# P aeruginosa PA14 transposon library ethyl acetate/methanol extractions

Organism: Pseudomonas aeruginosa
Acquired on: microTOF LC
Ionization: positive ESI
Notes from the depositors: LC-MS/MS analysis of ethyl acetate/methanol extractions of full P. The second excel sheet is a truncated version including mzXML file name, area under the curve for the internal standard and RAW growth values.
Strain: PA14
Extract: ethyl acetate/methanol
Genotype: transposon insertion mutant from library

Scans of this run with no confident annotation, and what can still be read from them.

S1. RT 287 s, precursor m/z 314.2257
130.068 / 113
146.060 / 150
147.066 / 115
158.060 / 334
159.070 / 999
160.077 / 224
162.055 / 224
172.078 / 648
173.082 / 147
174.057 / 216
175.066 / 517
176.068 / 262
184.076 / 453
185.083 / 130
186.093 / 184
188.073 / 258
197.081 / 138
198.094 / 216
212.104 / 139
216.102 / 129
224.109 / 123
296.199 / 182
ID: Reads as calcium adduct ion (CaC17H33NNa+). (p = 0.66)

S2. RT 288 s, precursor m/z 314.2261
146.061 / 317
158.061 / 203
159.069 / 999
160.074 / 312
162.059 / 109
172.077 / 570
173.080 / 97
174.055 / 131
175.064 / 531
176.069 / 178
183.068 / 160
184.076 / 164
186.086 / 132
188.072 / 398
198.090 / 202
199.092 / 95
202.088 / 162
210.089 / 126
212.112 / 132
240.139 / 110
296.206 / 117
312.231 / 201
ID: Reads as calcium adduct ion (CaC17H33NNa+). (p = 0.66)

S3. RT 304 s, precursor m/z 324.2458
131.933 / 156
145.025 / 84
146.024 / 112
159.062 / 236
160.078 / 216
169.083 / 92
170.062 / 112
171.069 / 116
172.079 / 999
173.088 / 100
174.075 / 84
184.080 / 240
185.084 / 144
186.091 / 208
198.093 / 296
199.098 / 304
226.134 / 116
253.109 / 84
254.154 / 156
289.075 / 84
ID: Reads as calcium adduct ion (CaC17H36N2O+). A better scan would help confirm this. (p = 0.68)

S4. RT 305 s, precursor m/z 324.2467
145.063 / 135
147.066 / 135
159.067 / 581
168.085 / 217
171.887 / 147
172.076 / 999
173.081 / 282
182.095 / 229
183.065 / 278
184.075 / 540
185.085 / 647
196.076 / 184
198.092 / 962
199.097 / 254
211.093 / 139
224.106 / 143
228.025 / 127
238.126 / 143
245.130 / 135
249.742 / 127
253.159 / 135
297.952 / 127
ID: Reads as calcium adduct ion (CaC17H36N2O+). (p = 0.70)

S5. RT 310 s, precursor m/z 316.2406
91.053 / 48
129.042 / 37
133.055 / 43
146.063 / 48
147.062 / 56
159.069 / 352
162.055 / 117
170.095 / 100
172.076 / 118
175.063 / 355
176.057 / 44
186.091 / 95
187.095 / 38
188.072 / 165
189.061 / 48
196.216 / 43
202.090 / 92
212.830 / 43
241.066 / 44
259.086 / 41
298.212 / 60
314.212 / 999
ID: Reads as calcium adduct ion (CaC15H36N2O2+). (p = 0.79)

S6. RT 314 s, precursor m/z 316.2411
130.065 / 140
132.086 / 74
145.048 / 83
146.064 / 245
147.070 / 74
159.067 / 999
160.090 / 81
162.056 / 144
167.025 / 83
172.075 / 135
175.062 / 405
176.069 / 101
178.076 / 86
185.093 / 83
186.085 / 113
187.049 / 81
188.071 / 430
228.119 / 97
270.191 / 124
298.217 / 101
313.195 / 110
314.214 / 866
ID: Reads as calcium adduct ion (CaC15H36N2O2+). (p = 0.79)

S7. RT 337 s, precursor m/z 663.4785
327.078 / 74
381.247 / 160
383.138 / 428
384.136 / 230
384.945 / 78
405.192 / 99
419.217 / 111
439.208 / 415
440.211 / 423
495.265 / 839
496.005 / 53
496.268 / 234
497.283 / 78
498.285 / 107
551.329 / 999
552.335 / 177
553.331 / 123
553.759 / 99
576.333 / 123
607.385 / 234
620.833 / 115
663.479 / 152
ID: Ion formula probably C37H68NaO8+. This spectrum alone may not be enough to confirm it. Some main peaks are unassigned, so the spectrum may be mixed.

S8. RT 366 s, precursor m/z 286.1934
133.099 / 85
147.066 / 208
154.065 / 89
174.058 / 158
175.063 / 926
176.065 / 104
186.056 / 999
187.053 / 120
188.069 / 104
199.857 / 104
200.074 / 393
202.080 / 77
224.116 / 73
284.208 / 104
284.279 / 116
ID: Reads as calcium adduct ion (CaC17H28N+). (p = 0.81)

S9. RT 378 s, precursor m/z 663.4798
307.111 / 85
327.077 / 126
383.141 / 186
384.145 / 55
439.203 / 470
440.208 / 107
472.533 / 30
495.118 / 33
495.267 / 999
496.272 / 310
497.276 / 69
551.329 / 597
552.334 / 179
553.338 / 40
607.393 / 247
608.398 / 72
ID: Ion formula probably C37H68NaO8+. This spectrum alone may not be enough to confirm it. Some main peaks are unassigned, so the spectrum may be mixed.

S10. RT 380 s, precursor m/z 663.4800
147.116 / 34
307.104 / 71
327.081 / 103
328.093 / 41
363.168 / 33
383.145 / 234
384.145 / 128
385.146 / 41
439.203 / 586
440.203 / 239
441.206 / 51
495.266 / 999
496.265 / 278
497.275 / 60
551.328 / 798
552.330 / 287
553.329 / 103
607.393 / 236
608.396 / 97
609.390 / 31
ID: Ion formula probably C37H68NaO8+. This spectrum alone may not be enough to confirm it. Some main peaks are unassigned, so the spectrum may be mixed.

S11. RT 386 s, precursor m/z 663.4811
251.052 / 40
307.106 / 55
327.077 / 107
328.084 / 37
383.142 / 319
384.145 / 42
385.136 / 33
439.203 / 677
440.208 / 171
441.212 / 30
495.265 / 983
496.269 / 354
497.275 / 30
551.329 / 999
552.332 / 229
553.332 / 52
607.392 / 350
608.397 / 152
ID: Ion formula probably C37H68NaO8+. This spectrum alone may not be enough to confirm it. Some main peaks are unassigned, so the spectrum may be mixed.

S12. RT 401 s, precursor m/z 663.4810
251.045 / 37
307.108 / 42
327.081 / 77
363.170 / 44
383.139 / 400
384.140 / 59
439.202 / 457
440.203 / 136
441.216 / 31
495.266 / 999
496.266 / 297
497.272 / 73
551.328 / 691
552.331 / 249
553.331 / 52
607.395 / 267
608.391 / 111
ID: Ion formula probably C37H68NaO8+. This spectrum alone may not be enough to confirm it. Some main peaks are unassigned, so the spectrum may be mixed.

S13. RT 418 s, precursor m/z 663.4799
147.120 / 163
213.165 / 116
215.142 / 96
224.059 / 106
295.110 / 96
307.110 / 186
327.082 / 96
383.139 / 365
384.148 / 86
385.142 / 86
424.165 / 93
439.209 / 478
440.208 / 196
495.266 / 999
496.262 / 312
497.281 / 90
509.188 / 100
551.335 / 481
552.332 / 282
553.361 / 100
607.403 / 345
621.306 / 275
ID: Ion formula probably C37H68NaO8+. This spectrum alone may not be enough to confirm it. Some main peaks are unassigned, so the spectrum may be mixed.
